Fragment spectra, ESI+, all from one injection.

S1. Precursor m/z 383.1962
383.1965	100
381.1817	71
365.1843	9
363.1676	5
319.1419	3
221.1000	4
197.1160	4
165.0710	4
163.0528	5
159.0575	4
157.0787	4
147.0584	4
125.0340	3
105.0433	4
Best ion formula, uncertain: C22H27N2O4+. A better scan would help confirm this. It comes off at 2.9 min.

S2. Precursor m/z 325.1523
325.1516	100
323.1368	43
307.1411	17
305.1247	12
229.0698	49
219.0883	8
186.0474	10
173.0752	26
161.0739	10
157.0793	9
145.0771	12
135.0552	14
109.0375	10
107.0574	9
Neutral losses: H2O to 307.1411. No formula scored well. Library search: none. It comes off at 2.9 min.

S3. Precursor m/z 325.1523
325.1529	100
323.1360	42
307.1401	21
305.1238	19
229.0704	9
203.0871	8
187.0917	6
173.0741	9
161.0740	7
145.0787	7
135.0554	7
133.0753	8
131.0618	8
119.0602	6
Neutral losses: H2O to 307.1401. By mass alone: 119.0602 C7H7N2+. No formula scored well. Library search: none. It comes off at 2.9 min.

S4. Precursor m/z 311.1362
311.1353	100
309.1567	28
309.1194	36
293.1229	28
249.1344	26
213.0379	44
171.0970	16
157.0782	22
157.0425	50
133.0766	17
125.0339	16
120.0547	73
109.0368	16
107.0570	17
No formula scored well. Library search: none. It comes off at 2.9 min.

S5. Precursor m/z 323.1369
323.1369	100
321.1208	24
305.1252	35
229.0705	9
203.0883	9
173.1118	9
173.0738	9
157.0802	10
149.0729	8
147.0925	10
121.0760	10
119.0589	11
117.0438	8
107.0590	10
Neutral losses: H2O to 305.1252. By mass alone: 121.0760 C7H9N2+. No formula scored well. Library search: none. It comes off at 2.9 min.

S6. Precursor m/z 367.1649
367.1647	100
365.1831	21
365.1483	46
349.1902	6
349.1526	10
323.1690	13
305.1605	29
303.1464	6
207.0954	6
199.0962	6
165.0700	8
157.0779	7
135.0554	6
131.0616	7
Best ion formula, uncertain: C21H23N2O4+. A better scan would help confirm this. It comes off at 2.9 min.

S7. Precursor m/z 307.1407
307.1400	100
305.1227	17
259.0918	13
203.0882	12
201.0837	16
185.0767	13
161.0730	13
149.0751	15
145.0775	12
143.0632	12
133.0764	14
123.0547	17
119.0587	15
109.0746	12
Best ion formula, uncertain: C14H19N4O4+. It comes off at 3.0 min.

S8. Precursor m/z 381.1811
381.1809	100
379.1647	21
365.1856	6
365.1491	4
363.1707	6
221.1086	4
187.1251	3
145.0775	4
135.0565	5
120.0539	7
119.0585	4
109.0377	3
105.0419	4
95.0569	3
Ion formula C22H25N2O4+; adduct and structure open. A better scan would help confirm this. It comes off at 3.0 min.

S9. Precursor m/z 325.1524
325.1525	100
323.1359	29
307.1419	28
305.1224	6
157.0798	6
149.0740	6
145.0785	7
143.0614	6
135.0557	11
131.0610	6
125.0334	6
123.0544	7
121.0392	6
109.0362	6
Neutral losses: H2O to 307.1419. By mass alone: 121.0392 C6H5N2O+. No formula scored well. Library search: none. It comes off at 3.0 min.

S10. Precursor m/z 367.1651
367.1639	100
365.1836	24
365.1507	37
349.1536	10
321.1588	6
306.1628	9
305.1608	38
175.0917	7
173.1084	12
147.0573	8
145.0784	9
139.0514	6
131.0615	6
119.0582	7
Best ion formula, uncertain: C21H23N2O4+. A better scan would help confirm this. It comes off at 3.0 min.

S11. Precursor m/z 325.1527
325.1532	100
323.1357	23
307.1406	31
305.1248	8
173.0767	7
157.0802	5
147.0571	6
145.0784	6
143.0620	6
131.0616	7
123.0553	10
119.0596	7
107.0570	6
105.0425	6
Neutral losses: H2O to 307.1406. By mass alone: 123.0553 C6H7N2O+. No formula scored well. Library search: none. It comes off at 3.0 min.

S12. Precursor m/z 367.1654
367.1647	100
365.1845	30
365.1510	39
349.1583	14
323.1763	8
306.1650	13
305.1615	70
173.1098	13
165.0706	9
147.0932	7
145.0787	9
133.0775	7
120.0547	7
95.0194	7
Best ion formula, uncertain: C21H23N2O4+. A better scan would help confirm this. It comes off at 3.0 min.

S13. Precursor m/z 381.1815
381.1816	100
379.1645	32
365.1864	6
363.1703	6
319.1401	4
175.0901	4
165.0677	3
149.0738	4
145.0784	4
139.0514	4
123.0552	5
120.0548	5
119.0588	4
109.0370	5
C22H25N2O4+; most likely C22H24N2O4 as [M+H]+. No structure assigned. It comes off at 3.0 min.

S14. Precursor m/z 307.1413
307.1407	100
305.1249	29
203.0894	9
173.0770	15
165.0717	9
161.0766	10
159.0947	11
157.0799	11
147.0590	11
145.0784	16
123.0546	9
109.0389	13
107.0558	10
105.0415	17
No formula scored well. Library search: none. It comes off at 3.0 min.

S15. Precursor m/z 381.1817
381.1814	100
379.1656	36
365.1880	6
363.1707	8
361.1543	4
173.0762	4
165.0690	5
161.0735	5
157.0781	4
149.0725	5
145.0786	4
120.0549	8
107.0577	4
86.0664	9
C22H25N2O4+; most likely C22H24N2O4 as [M+H]+. No structure assigned. It comes off at 3.0 min.

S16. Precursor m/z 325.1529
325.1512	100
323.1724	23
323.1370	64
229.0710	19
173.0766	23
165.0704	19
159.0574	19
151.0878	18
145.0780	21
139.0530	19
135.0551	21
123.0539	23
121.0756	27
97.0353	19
By mass alone: 121.0756 C7H9N2+. No formula scored well. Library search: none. It comes off at 3.0 min.

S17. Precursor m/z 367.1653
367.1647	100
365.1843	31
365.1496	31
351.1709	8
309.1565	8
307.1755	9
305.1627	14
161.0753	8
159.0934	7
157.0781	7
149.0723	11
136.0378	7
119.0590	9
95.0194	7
Best ion formula, uncertain: C21H23N2O4+. A better scan would help confirm this. It comes off at 3.0 min.

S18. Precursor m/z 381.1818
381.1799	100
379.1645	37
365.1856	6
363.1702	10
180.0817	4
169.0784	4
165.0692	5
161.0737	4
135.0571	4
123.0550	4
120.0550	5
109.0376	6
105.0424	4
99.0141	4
C22H25N2O4+; most likely C22H24N2O4 as [M+H]+. No structure assigned. It comes off at 3.0 min.

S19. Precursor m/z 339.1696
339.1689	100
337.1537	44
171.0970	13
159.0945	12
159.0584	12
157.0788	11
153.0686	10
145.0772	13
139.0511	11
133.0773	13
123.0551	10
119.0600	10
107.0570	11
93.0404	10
By mass alone: 123.0551 C6H7N2O+, 119.0600 C7H7N2+. No formula scored well. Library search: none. It comes off at 3.1 min.

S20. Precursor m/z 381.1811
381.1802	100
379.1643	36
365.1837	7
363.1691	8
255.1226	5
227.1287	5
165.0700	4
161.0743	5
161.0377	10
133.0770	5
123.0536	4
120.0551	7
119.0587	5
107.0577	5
Best ion formula, uncertain: C22H25N2O4+. A better scan would help confirm this. It comes off at 3.1 min.

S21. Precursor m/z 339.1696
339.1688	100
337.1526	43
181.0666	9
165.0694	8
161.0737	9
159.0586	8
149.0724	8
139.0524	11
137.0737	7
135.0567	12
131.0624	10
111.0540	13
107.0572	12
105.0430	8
No formula scored well. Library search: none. It comes off at 3.1 min.

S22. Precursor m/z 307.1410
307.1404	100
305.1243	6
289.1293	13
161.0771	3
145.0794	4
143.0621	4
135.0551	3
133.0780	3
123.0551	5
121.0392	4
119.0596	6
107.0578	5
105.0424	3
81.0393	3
Neutral losses: H2O to 289.1293. By mass alone: 123.0551 C6H7N2O+, 121.0392 C6H5N2O+. No formula scored well. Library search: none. It comes off at 3.1 min.

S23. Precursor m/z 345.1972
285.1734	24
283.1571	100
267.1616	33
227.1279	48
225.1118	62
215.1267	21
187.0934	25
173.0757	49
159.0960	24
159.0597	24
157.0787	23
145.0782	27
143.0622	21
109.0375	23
No formula scored well. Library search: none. It comes off at 3.2 min.

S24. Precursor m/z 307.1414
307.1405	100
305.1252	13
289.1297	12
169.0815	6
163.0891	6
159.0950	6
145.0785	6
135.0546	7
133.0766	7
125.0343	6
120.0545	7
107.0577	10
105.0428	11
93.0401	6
Neutral losses: H2O to 289.1297. By mass alone: 125.0343 C5H5N2O2+. No formula scored well. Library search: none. It comes off at 3.2 min.

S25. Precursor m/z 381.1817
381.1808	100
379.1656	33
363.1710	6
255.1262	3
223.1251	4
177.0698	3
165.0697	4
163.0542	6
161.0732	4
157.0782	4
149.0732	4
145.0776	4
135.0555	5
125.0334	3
C22H25N2O4+; most likely C22H24N2O4 as [M+H]+. No structure assigned. It comes off at 3.2 min.

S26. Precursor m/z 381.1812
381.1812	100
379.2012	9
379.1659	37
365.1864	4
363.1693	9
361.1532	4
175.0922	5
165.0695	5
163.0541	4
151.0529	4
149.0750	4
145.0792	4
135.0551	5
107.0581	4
Best ion formula, uncertain: C22H25N2O4+. It comes off at 3.2 min.

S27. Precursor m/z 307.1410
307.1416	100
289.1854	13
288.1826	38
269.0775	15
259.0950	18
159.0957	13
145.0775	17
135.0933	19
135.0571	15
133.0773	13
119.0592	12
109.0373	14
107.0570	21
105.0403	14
No formula scored well. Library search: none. It comes off at 3.2 min.

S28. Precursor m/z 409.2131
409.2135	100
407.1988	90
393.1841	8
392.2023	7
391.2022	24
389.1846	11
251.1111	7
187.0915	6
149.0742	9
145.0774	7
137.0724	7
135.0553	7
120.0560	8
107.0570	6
Best ion formula, uncertain: C24H29N2O4+. It comes off at 3.2 min.

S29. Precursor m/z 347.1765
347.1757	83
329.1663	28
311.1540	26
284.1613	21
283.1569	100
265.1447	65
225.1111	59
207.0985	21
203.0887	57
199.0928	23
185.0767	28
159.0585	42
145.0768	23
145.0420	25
Best ion formula, uncertain: C22H23N2O2+. This ion alone may not settle the call. Much of the strong signal is not assigned to this ion. It comes off at 3.2 min.

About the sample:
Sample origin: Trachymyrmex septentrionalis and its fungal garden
MS platform: impact HD
Run details: chamber: top; latitude and longitude as deposited: 34.70 N, 78.62 W; extract: dichloromethane:methanol 2:1; material: fungus garden
Data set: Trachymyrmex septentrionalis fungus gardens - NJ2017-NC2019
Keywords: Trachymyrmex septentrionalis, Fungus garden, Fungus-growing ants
